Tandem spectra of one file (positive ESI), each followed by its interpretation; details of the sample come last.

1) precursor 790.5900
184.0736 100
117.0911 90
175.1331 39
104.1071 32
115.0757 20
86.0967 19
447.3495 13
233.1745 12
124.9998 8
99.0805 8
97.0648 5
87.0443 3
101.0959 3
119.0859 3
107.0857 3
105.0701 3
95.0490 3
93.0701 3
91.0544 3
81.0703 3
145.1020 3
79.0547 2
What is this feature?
Fragments with one fitting formula: 117.0911 C6H13O2+, 115.0757 C6H11O2+, 104.1071 C5H14NO+, 99.0805 C6H11O+, 86.0967 C5H12N+. Retention time: 10.1 min.

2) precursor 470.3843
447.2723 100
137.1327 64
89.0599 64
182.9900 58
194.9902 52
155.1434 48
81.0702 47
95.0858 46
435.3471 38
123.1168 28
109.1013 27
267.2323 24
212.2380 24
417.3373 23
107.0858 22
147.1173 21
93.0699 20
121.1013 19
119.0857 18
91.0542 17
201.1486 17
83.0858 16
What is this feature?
Fragments with one fitting formula: 155.1434 C10H19O+, 147.1173 C11H15+, 137.1327 C10H17+, 123.1168 C9H15+, 121.1013 C9H13+, 119.0857 C9H11+, 109.1013 C8H13+, 107.0858 C8H11+, 95.0858 C7H11+, 93.0699 C7H9+, 91.0542 C7H7+, 89.0599 C4H9O2+, 83.0858 C6H11+, 81.0702 C6H9+. Retention time: 10.1 min.

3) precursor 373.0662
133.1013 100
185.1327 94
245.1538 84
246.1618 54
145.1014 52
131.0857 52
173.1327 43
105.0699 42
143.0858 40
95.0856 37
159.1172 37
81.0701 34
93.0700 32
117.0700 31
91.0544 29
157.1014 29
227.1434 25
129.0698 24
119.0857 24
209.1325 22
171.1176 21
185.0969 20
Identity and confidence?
Fragments with one fitting formula: 171.1176 C13H15+, 159.1172 C12H15+, 157.1014 C12H13+, 145.1014 C11H13+, 143.0858 C11H11+, 133.1013 C10H13+, 131.0857 C10H11+, 129.0698 C10H9+, 119.0857 C9H11+, 117.0700 C9H9+, 105.0699 C8H9+, 95.0856 C7H11+, 93.0700 C7H9+, 91.0544 C7H7+, 81.0701 C6H9+. Retention time: 10.2 min.

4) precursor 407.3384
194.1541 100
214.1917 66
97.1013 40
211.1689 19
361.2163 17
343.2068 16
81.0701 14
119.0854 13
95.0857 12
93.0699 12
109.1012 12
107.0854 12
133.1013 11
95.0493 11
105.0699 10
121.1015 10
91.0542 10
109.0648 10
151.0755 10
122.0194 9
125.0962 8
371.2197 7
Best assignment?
Fragments with one fitting formula: 133.1013 C10H13+, 125.0962 C8H13O+, 121.1015 C9H13+, 119.0854 C9H11+, 109.1012 C8H13+, 109.0648 C7H9O+, 107.0854 C8H11+, 105.0699 C8H9+, 97.1013 C7H13+, 95.0857 C7H11+, 95.0493 C6H7O+, 93.0699 C7H9+, 91.0542 C7H7+, 81.0701 C6H9+. Retention time: 10.2 min.

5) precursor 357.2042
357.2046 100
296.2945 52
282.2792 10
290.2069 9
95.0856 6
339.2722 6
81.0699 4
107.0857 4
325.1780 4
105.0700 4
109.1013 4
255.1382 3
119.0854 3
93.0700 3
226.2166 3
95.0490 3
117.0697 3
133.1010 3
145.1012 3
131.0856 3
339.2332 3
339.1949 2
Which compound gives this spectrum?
Fragments with one fitting formula: 145.1012 C11H13+, 133.1010 C10H13+, 131.0856 C10H11+, 119.0854 C9H11+, 117.0697 C9H9+, 109.1013 C8H13+, 107.0857 C8H11+, 105.0700 C8H9+, 95.0856 C7H11+, 93.0700 C7H9+, 81.0699 C6H9+. Retention time: 10.2 min.

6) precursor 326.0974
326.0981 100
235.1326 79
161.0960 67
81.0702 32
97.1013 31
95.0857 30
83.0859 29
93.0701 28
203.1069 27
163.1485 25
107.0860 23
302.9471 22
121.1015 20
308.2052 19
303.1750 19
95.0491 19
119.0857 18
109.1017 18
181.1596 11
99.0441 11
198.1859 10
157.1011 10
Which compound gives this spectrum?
Fragments with one fitting formula: 157.1011 C12H13+, 121.1015 C9H13+, 119.0857 C9H11+, 109.1017 C8H13+, 107.0860 C8H11+, 99.0441 C5H7O2+, 97.1013 C7H13+, 95.0857 C7H11+, 95.0491 C6H7O+, 93.0701 C7H9+, 83.0859 C6H11+, 81.0702 C6H9+. Retention time: 10.2 min.

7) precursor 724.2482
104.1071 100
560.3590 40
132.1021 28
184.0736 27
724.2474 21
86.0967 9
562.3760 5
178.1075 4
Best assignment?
Fragments with one fitting formula: 132.1021 C6H14NO2+, 104.1071 C5H14NO+, 86.0967 C5H12N+. Retention time: 10.2 min.

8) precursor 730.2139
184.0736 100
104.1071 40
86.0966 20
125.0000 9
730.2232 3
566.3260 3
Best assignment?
Fragments with one fitting formula: 104.1071 C5H14NO+, 86.0966 C5H12N+. Retention time: 10.2 min.

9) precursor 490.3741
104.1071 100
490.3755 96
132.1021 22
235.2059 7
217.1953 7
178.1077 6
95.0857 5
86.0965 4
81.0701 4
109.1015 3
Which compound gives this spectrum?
Fragments with one fitting formula: 132.1021 C6H14NO2+, 104.1071 C5H14NO+. Retention time: 10.2 min.

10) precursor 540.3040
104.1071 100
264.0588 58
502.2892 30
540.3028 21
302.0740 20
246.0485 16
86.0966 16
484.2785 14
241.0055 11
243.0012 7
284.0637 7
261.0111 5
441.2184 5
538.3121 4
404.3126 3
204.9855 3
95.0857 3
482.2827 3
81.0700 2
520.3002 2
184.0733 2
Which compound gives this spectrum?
Fragments with one fitting formula: 104.1071 C5H14NO+, 86.0966 C5H12N+. Retention time: 10.2 min.

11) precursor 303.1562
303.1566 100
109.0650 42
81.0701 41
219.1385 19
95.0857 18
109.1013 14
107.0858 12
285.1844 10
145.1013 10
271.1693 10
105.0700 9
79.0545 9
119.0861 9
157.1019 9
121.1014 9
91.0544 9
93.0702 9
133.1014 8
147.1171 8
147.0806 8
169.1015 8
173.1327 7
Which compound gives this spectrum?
Fragments with one fitting formula: 173.1327 C13H17+, 147.1171 C11H15+, 145.1013 C11H13+, 133.1014 C10H13+, 121.1014 C9H13+, 119.0861 C9H11+, 109.1013 C8H13+, 109.0650 C7H9O+, 107.0858 C8H11+, 105.0700 C8H9+, 95.0857 C7H11+, 93.0702 C7H9+, 91.0544 C7H7+, 81.0701 C6H9+, 79.0545 C6H7+. Retention time: 10.3 min.

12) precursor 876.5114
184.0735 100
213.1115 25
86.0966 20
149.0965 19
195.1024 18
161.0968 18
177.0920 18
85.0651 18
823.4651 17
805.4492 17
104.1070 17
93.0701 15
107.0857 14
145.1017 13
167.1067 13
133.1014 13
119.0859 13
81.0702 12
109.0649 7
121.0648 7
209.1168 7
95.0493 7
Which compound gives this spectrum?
Fragments with one fitting formula: 149.0965 C10H13O+, 145.1017 C11H13+, 133.1014 C10H13+, 121.0648 C8H9O+, 119.0859 C9H11+, 109.0649 C7H9O+, 107.0857 C8H11+, 104.1070 C5H14NO+, 95.0493 C6H7O+, 93.0701 C7H9+, 86.0966 C5H12N+, 85.0651 C5H9O+, 81.0702 C6H9+. Retention time: 10.3 min.

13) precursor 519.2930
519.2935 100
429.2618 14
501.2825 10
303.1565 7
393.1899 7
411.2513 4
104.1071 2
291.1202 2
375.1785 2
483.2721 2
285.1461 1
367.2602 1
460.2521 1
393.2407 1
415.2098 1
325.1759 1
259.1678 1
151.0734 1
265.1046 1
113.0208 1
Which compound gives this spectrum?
Fragments with one fitting formula: 104.1071 C5H14NO+. Retention time: 10.3 min.

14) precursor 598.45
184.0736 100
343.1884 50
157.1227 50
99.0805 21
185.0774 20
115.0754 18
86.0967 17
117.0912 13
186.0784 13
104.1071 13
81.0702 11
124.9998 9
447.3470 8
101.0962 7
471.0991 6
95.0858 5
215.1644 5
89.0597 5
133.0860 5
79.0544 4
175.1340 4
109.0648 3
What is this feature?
Fragments with one fitting formula: 157.1227 C9H17O2+, 117.0912 C6H13O2+, 115.0754 C6H11O2+, 104.1071 C5H14NO+, 101.0962 C6H13O+, 99.0805 C6H11O+, 95.0858 C7H11+, 89.0597 C4H9O2+, 86.0967 C5H12N+, 81.0702 C6H9+. Retention time: 10.3 min.

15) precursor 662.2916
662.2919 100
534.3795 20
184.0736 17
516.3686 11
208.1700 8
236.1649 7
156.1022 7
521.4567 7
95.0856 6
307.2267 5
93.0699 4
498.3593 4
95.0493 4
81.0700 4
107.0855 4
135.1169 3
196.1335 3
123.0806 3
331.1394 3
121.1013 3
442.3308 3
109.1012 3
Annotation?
Fragments with one fitting formula: 156.1022 C8H14NO2+, 135.1169 C10H15+, 123.0806 C8H11O+, 121.1013 C9H13+, 109.1012 C8H13+, 107.0855 C8H11+, 95.0856 C7H11+, 95.0493 C6H7O+, 93.0699 C7H9+, 81.0700 C6H9+. Retention time: 10.3 min.

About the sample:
Species named by the depositors: Pseudonitzschia
Acquired on: Q-Exactive
Study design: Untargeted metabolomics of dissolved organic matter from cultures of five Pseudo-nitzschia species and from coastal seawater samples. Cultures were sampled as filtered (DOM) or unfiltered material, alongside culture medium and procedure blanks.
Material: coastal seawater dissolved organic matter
Setting: coastal seawater site
Extract: unfiltered
Dataset: Pseudonitzschia Metabolomes
